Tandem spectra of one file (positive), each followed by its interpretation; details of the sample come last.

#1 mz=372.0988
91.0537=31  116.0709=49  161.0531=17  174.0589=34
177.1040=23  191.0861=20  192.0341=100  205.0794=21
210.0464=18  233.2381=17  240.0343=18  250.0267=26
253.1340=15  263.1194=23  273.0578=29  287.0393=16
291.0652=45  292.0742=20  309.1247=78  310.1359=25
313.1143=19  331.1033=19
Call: Small ions: 116.0709 C5H10NO2+. Ranked ion formulas (unconfirmed): C16H17F3N3O2S+, score 0.87. Top candidate: [M+H]+ of C16H16F3N3O2S. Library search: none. It comes off at 177 s.

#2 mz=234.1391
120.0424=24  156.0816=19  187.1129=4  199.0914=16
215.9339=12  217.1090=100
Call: No confident formula. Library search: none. It comes off at 187 s.

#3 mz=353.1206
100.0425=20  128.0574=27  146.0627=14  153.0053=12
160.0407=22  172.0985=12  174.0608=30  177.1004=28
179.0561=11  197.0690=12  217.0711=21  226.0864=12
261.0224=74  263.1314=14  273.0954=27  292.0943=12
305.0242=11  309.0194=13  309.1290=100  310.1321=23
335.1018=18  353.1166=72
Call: Losses from the precursor: CO2 to 309.1290. Tentative composition C16H21N2O5S+. The call may need more than this one scan. Estimated probability 0.53. It comes off at 192 s.

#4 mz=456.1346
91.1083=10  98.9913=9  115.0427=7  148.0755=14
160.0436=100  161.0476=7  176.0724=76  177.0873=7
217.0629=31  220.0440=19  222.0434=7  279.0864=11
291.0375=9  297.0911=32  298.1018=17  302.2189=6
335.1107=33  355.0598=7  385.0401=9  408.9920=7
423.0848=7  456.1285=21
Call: C19H26N3O6S2+; most likely C19H25N3O6S2 as [M+H]+. No structure assigned. A better scan would help confirm this. Estimated probability 0.71. It comes off at 195 s.
Ranked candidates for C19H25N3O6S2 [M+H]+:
  benzylpenicilloyl-cysteine, CC1(C)SC(C(NC(=O)Cc2ccccc2)C(=O)NC(CS)C(=O)O)NC1C(=O)O 43%
  other 57%

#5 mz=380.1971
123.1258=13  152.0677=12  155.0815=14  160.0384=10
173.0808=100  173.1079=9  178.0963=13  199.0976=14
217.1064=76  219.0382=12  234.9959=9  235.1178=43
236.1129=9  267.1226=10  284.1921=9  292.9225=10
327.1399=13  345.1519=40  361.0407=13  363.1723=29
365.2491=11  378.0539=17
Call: Losses from the precursor: NH3 to 363.1723. [M+NH4]+ of C16H26O9, probably O=C(O)CCCCC(=O)OCCOCCOC(=O)CCCCC(=O)O. Likely class: Carboxylic acids and derivatives. A better scan would help confirm this. Estimated probability 0.73. It comes off at 196 s.
Ranked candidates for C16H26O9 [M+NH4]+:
  O=C(O)CCCCC(=O)OCCOCCOC(=O)CCCCC(=O)O 73%
  other 27%

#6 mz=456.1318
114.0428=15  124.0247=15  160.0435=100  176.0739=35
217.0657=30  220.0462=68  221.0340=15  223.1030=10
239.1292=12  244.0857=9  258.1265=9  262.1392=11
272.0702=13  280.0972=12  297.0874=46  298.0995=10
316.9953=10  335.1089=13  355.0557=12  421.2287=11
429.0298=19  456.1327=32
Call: Losses from the precursor: C6H8O6 to 280.0972. C19H26N3O6S2+; most likely C19H25N3O6S2 as [M+H]+. No structure assigned. A better scan would help confirm this. Estimated probability 0.72. It comes off at 196 s.
Ranked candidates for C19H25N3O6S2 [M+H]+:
  benzylpenicilloyl-cysteine, CC1(C)SC(C(NC(=O)Cc2ccccc2)C(=O)NC(CS)C(=O)O)NC1C(=O)O 43%
  other 57%

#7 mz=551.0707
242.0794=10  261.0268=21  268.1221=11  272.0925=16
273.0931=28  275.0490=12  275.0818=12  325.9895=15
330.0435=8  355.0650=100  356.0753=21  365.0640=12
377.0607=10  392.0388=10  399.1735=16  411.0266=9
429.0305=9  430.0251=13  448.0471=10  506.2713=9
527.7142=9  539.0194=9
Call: Ranked ion formulas (unconfirmed): C15H25N2O16P2+, score 0.13. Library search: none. It comes off at 210 s.

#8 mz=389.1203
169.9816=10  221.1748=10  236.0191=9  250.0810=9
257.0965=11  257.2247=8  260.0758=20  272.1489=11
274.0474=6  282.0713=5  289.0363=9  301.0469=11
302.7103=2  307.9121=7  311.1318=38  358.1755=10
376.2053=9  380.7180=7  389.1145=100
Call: Losses from the precursor: C5H7NO3 to 260.0758. Tentative composition C17H22N2NaO5S+. A better scan would help confirm this. It comes off at 217 s.

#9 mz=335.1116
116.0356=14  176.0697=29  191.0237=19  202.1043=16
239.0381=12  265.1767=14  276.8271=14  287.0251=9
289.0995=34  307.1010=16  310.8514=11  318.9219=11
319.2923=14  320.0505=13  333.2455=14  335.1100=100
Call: Tentative composition C16H19N2O4S+. A better scan would help confirm this. It comes off at 217 s.

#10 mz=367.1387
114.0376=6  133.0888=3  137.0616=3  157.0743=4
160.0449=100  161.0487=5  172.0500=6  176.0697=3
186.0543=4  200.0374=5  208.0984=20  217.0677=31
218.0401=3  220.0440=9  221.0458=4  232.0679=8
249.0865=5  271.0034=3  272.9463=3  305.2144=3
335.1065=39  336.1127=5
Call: Tentatively COC(=O)C(NC(=O)Cc1ccccc1)C1NC(C(=O)O)C(C)(C)S1 (C17H22N2O5S, [M+H]+). Likely class: Carboxylic acids and derivatives. Estimated probability 0.69. It comes off at 218 s.
Ranked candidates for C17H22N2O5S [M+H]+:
  COC(=O)C(NC(=O)Cc1ccccc1)C1NC(C(=O)O)C(C)(C)S1 69%
  other 31%

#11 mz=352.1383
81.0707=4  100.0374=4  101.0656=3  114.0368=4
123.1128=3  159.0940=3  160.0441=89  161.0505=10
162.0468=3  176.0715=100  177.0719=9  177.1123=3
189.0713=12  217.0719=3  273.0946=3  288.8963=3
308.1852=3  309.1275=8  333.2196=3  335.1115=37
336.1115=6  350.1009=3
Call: Losses from the precursor: NH3 to 335.1115. Tentatively Penicillin G, CC1(C)SC2C(NC(=O)Cc3ccccc3)C(=O)N2C1C(=O)O or a related isomer (C16H18N2O4S, [M+NH4]+). A better scan would help confirm this. Estimated probability 0.54. It comes off at 223 s.
Ranked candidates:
  Penicillin G, CC1(C)SC2C(NC(=O)Cc3ccccc3)C(=O)N2C1C(=O)O as [M+NH4]+ 54%
  Epicillin, CC1(C)SC2C(NC(=O)C(N)C3=CCC=CC3)C(=O)N2C1C(=O)O as [M+H]+ 7%
  other 39%

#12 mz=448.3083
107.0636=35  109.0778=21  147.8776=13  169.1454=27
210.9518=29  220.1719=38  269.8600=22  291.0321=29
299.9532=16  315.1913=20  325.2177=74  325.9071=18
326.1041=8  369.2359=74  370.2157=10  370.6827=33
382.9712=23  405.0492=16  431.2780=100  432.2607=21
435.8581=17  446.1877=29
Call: Losses from the precursor: NH3 to 431.2780. Small ions: 109.0778 C6H9N2+. No confident formula. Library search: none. It comes off at 230 s.

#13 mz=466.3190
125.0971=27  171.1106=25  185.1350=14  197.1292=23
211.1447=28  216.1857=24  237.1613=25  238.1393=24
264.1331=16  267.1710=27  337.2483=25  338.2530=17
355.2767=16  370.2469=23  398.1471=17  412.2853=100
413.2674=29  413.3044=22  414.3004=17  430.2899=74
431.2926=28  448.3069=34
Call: Losses from the precursor: H2O to 448.3069, 3 H2O to 412.2853. Composition C26H44NO6+; not identified further. It comes off at 254 s.

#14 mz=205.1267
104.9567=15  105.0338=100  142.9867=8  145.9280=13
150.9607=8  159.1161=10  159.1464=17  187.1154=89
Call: Losses from the precursor: H2O to 187.1154. C10H21O2S+; most likely C10H20O2S as [M+H]+. No structure assigned. It comes off at 273 s.

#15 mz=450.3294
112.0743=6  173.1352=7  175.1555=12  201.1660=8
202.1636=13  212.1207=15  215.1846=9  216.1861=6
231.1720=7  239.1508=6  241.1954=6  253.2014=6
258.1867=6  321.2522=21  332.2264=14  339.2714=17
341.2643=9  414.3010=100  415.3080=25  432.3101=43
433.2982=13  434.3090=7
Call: Losses from the precursor: NH3 to 433.2982. Glycoursodeoxycholic acid, CC(CCC(=O)NCC(=O)O)C1CCC2C3C(O)CC4CC(O)CCC4(C)C3CCC12C or a close isomer (C26H43NO5, [M+H]+). Likely class: Steroids and steroid derivatives. A better scan would help confirm this. Estimated probability 0.93. It comes off at 283 s.

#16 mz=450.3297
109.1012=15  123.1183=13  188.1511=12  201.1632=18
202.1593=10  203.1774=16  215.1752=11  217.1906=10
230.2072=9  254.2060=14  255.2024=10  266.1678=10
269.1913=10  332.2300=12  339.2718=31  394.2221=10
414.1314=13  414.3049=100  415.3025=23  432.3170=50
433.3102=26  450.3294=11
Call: Losses from the precursor: H2O to 432.3170, 2 H2O to 414.3049. C26H44NO5+; most likely C26H43NO5 as [M+H]+. No structure assigned. A better scan would help confirm this. Estimated probability 0.87. It comes off at 285 s.
Ranked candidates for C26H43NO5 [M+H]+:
  glycodeoxycholic acid, CC(CCC(=O)NCC(=O)O)C1CCC2C3CCC4CC(O)CCC4(C)C3CC(O)C12C 23%
  other 77%

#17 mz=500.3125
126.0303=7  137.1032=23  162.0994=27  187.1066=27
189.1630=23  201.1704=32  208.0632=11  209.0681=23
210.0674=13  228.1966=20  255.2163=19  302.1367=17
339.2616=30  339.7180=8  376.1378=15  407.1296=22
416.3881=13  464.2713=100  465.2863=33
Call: Composition C26H46NO6S+; not identified further. A better scan would help confirm this. Much of the strong signal is not assigned to this ion. It comes off at 289 s.

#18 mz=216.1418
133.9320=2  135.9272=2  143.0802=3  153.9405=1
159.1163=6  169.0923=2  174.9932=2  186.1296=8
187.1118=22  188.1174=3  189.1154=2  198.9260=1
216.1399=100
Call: Losses from the precursor: CH2O to 186.1296. C14H18NO+; most likely C14H17NO as [M+H]+. No structure assigned. A better scan would help confirm this. Estimated probability 0.82. It comes off at 308 s.

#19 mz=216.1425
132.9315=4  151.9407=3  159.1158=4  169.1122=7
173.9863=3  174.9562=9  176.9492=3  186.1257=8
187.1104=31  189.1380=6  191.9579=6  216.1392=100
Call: Composition C14H18NO+; not identified further. A better scan would help confirm this. It comes off at 312 s.

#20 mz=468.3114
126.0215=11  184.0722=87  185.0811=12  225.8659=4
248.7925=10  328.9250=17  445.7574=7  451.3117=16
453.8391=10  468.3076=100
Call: Tentative composition C22H47NO7P+. Likely class: Glycerophospholipids. Estimated probability 0.82. It comes off at 316 s.

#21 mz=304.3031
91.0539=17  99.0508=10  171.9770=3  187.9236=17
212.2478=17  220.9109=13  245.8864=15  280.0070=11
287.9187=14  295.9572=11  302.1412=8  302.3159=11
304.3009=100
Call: Composition C21H38N+; not identified further. A better scan would help confirm this. It comes off at 322 s.

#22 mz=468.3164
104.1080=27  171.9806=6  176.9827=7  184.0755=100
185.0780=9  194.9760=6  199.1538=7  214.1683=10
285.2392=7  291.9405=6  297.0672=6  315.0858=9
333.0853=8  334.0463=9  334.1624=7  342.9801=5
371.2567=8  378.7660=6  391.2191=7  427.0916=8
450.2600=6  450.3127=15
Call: Tentative composition C22H47NO7P+. Likely class: Glycerophospholipids. A better scan would help confirm this. Estimated probability 0.88. It comes off at 324 s.

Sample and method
Organism or sample type: Homo sapiens
Mass spectrometer: maXis
Preparation in this study: Extraction followed a lab SOP for saliva extraction; LC-MS/MS on a maXis instrument.
Study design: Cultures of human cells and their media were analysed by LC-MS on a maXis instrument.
Run details: material: cell culture; method: maXis
Study: Human cell cultures
